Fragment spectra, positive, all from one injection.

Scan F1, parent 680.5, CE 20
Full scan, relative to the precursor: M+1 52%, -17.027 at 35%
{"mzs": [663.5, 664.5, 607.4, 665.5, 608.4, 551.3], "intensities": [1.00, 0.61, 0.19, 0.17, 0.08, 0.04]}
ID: Best ion formula, uncertain: C42H67NO4P+. Retention 1.8 min.

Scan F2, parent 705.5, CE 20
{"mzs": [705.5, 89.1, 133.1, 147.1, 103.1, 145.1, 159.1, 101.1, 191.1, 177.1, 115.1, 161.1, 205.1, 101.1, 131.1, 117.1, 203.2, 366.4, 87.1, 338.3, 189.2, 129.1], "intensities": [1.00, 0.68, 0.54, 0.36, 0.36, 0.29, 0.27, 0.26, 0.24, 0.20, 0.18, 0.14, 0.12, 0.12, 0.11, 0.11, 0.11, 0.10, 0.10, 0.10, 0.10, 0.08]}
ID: Reads as multiply charged ion. This ion alone may not settle the call. Estimated probability 0.90. The spectrum may be mixed. Retention 2.0 min.

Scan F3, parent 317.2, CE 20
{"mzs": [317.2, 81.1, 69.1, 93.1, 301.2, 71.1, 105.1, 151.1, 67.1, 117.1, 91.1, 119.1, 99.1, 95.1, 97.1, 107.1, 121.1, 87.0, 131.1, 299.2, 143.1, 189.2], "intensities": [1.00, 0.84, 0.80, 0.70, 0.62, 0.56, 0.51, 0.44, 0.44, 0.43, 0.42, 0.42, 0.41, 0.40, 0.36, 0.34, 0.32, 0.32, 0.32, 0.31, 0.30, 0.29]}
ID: Best ion formula, uncertain: C14H29N4O4+. This spectrum alone may not be enough to confirm it. Retention 2.3 min.

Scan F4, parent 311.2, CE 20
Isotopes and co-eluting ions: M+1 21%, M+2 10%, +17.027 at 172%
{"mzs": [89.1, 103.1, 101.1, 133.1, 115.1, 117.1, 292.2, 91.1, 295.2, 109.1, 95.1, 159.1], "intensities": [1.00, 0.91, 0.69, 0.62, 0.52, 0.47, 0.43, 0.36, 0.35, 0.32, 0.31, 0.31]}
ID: Best ion formula, uncertain: C20H27N2O+. This spectrum alone may not be enough to confirm it. Retention 2.4 min.

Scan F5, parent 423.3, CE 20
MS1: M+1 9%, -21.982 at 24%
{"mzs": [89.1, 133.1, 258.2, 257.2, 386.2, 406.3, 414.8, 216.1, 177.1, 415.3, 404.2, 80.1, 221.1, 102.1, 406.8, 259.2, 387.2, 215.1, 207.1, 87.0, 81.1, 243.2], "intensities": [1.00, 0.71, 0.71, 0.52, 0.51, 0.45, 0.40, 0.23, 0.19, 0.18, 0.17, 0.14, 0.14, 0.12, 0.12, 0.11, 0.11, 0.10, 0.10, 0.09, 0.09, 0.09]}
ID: Reads as multiply charged ion. This ion alone may not settle the call. Estimated probability 0.90. Retention 2.4 min.

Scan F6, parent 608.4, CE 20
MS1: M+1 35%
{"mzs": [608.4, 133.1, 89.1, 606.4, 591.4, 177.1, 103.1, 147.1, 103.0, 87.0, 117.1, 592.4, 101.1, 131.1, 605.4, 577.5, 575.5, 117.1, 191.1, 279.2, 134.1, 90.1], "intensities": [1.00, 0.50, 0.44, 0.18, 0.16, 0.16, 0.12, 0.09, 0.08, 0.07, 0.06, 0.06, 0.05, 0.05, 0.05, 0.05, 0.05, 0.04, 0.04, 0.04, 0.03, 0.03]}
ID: Best ion formula, uncertain: C30H59NO9P+. This spectrum alone may not be enough to confirm it. Retention 2.4 min.

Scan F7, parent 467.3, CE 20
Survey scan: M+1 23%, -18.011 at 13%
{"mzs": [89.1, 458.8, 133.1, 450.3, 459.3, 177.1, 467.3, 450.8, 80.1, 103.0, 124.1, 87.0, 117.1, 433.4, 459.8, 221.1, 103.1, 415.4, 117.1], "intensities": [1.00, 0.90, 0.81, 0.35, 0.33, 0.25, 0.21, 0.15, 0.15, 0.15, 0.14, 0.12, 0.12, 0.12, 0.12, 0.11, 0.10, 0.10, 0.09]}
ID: Reads as multiply charged ion. This ion alone may not settle the call. Estimated probability 0.90. Retention 2.5 min.

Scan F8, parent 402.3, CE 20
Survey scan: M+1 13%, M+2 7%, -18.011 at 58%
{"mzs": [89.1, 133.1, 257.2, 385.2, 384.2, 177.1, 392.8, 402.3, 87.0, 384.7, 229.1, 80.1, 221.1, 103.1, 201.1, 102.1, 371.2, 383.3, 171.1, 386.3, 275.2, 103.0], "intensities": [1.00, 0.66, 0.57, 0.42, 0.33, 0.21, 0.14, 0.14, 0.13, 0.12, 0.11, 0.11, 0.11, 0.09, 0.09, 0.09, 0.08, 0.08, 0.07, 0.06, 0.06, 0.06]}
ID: The ion is C17H40NO9+. This scan alone may not settle the call. Retention 2.5 min.

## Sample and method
Source: Homo sapiens
Acquired on: Bruker Impact II QqTOF
Study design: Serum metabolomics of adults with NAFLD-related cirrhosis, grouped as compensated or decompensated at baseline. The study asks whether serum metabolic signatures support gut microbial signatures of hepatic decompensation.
Run details: method: HILIC; SeQuant ZIC-pHILIC Column; Bruker Impact II QqTOF; material: serum; clinical group: compensated NAFLD-related cirrhosis; chromatography: HILIC; SeQuant ZIC-pHILIC Column
Project: Cirrhosis-related metabolomics study
